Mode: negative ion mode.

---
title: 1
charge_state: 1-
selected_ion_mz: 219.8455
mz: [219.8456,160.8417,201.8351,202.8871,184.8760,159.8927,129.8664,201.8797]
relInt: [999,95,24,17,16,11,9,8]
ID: Reads as inorganic or metal-containing ion. Estimated probability 0.80. RT 962 s.

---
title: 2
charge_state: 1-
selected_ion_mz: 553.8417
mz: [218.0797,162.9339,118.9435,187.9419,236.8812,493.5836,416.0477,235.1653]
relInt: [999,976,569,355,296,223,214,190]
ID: Reads as inorganic or metal-containing ion. Estimated probability 0.65. RT 993 s.

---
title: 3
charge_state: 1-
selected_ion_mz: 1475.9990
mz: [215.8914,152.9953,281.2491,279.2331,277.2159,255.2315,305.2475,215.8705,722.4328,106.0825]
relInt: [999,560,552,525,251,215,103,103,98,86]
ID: Ion formula probably C83H145O17P2-. RT 930 s.

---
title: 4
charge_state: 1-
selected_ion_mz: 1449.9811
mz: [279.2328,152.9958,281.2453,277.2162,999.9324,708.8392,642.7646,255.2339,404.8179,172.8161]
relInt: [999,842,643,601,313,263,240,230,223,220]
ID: C81H143O17P2-; most likely C81H144O17P2 as [M-H]-. No structure assigned. RT 977 s.

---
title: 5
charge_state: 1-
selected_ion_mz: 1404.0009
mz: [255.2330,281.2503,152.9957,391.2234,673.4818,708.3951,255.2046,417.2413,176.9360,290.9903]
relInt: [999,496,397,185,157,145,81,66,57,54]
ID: Ion formula probably C77H145O17P2-. A better scan would help confirm this. RT 911 s.

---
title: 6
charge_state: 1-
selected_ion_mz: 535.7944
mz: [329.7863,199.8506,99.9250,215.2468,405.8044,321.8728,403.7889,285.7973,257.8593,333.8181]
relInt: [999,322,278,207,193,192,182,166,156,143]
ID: Reads as inorganic or metal-containing ion. Estimated probability 0.80. RT 963 s.

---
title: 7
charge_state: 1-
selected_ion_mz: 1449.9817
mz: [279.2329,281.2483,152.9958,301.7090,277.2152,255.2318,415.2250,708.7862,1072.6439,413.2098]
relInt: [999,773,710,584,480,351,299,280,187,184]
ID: C81H143O17P2-; most likely C81H144O17P2 as [M-H]-. No structure assigned. RT 945 s.

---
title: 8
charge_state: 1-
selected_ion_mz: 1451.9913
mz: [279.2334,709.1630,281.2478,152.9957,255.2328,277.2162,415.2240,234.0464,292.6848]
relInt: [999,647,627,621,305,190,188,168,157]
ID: Ion formula probably C81H145O17P2-. RT 987 s.

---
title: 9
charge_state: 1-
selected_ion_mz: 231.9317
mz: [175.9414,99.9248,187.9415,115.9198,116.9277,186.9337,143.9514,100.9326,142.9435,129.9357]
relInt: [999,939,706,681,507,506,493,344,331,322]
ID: Reads as inorganic or metal-containing ion. Estimated probability 0.80. RT 939 s.

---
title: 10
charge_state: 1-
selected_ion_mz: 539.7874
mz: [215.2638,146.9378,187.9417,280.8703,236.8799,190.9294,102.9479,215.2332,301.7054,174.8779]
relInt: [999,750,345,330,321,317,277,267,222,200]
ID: Reads as inorganic or metal-containing ion. Estimated probability 0.80. RT 954 s.

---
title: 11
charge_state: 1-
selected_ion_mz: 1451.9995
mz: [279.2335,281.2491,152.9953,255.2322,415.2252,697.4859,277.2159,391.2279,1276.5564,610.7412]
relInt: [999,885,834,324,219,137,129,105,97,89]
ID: Ion formula probably C81H145O17P2-. Class: Glycerophospholipids. Estimated probability 0.73. RT 934 s.
Peaks: 279.2335 C18H31O2- | 281.2491 C18H33O2- | 391.2279 C19H36O6P-

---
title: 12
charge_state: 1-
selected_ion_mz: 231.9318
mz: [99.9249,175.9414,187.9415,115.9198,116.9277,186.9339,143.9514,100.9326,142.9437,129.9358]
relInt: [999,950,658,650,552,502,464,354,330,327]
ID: Reads as inorganic or metal-containing ion. Estimated probability 0.80. RT 918 s.

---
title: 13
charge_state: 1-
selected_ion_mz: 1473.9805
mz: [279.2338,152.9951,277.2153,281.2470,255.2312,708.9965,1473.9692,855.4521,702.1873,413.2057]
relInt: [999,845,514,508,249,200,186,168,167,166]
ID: Ion formula probably C81H144NaO17P2-. Class: Glycerophospholipids. Another ion of the same compound would help confirm this. Estimated probability 0.72. RT 909 s.
Peaks: 152.9951 CH7NaO5P- | 277.2153 C16H30NaO2- | 279.2338 C18H31O2- | 281.2470 C16H34NaO2- | 1473.9692 C81H144NaO17P2- precursor

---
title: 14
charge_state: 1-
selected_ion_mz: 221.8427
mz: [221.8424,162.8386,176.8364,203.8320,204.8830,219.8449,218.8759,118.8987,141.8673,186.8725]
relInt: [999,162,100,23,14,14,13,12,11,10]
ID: Reads as inorganic or metal-containing ion. Estimated probability 0.80. RT 899 s.

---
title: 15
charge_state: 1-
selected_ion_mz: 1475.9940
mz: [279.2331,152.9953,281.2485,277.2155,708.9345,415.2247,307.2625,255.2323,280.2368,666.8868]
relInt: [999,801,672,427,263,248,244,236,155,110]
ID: Ion formula probably C83H145O17P2-. RT 909 s.

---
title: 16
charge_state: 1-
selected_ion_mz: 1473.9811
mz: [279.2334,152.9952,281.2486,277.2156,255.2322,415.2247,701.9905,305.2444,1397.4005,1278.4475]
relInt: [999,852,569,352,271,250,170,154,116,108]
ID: Ion formula probably C81H144NaO17P2-. Another ion of the same compound would help confirm this. RT 888 s.

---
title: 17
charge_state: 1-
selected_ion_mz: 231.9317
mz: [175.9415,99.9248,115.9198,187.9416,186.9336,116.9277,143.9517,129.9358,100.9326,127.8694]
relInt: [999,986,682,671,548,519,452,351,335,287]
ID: Reads as inorganic or metal-containing ion. Estimated probability 0.80. RT 1014 s.

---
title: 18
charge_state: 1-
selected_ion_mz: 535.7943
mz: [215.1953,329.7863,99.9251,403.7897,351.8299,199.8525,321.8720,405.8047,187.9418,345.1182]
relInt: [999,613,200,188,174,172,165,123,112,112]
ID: Reads as inorganic or metal-containing ion. Estimated probability 0.80. RT 995 s.

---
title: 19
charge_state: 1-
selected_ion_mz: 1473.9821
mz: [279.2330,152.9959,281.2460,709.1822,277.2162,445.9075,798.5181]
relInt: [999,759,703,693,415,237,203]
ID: Ion formula probably C81H144NaO17P2-. Another ion of the same compound would help confirm this. RT 930 s.

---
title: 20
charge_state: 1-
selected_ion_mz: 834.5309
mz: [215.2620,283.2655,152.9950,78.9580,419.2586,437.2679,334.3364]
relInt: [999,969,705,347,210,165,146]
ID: Ion formula probably C46H77NO10P-. RT 965 s.

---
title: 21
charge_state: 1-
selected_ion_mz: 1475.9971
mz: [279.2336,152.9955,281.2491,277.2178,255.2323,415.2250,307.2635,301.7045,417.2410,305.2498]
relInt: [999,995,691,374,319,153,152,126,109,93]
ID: C83H145O17P2-; most likely C83H146O17P2 as [M-H]-. No structure assigned. Class: Glycerophospholipids. Estimated probability 0.71. RT 887 s.
Peaks: 277.2178 C18H29O2- | 279.2336 C18H31O2- | 281.2491 C18H33O2- | 305.2498 C20H33O2-

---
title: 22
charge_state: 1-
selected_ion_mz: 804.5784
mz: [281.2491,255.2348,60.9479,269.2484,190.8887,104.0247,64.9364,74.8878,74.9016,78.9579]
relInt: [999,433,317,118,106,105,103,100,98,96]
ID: Ion formula C43H83NO10P-; adduct and structure open. Class: Glycerophospholipids. A better scan would help confirm this. Estimated probability 0.90. RT 887 s.
Peaks: 255.2348 C16H31O2- | 281.2491 C18H33O2-

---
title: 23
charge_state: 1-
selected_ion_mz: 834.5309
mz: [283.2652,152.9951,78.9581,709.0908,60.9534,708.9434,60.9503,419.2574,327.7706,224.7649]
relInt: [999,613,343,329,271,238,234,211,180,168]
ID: Ion formula probably C46H77NO10P-. RT 987 s.

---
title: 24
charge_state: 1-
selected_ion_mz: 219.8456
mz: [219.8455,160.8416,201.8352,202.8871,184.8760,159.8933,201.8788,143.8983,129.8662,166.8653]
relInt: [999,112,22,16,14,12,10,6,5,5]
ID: Reads as inorganic or metal-containing ion. Estimated probability 0.80. RT 895 s.

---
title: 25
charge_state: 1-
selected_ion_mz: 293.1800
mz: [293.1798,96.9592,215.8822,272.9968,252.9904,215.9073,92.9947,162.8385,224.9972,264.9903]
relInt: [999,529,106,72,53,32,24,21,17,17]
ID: C14H29O4S-; most likely C14H30O4S as [M-H]-. No structure assigned. RT 1005 s.

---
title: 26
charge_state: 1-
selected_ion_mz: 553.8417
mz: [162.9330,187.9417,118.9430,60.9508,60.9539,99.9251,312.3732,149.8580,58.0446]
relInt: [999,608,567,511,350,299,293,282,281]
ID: Reads as inorganic or metal-containing ion. Estimated probability 0.65. RT 961 s.

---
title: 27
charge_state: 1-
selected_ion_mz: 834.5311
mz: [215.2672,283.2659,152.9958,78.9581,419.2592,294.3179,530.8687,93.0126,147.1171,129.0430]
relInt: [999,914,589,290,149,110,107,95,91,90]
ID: Ion formula C46H77NO10P-; adduct and structure open. Class: Glycerophospholipids. Estimated probability 0.98. RT 933 s.
Peaks: 152.9958 C3H6O5P- | 283.2659 C18H35O2- | 294.3179 C20H40N- | 419.2592 C21H40O6P-

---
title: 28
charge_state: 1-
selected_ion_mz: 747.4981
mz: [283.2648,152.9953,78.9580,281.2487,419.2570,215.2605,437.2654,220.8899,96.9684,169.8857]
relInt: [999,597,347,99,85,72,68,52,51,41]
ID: C43H72O8P-; most likely C43H73O8P as [M-H]-. No structure assigned. Class: Glycerophospholipids. Estimated probability 0.84. RT 986 s.
Peaks: 283.2648 C18H35O2-

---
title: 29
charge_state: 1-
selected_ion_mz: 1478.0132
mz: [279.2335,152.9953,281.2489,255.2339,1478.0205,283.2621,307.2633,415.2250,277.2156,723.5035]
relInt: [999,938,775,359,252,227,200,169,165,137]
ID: Ion formula probably C83H147O17P2-. RT 908 s.

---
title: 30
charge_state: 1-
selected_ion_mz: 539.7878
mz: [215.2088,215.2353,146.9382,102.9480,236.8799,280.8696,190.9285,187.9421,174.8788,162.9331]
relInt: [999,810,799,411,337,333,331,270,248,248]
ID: Reads as inorganic or metal-containing ion. Estimated probability 0.80. RT 1007 s.

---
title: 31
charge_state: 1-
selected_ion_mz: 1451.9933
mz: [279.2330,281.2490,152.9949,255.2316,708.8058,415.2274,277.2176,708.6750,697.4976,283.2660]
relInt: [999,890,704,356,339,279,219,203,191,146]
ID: Ion formula probably C81H145O17P2-. RT 955 s.

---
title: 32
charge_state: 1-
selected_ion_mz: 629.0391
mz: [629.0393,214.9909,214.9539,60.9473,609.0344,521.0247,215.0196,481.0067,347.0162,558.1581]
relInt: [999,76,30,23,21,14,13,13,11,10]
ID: Precursor loses HF to 609.0344. No formula scored well. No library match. RT 924 s.

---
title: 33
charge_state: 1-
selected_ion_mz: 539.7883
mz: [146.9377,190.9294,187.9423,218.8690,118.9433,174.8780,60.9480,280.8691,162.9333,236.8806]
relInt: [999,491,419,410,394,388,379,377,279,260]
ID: Reads as inorganic or metal-containing ion. Estimated probability 0.80. RT 975 s.

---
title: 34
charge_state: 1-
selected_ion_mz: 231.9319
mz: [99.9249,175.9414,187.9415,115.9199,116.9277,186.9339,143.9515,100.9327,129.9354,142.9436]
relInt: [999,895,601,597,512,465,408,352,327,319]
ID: Reads as inorganic or metal-containing ion. Estimated probability 0.80. RT 993 s.

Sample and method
Sample origin: Danio rerio
Mass spectrometer: Thermo Q Exactive HF-X Orbitrap
Study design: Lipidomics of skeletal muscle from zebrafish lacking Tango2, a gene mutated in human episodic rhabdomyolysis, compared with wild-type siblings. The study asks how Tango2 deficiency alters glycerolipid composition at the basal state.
Sample metadata: time: 4 weeks; method: reversed phase C18, positive/negative switching, lipidomics; genotype: tango2 mutant; material: muscle; chromatography: Reversed phase; ACQUITY UPLC BEH C18 (100 x 2.1mm,1.7um)
Project: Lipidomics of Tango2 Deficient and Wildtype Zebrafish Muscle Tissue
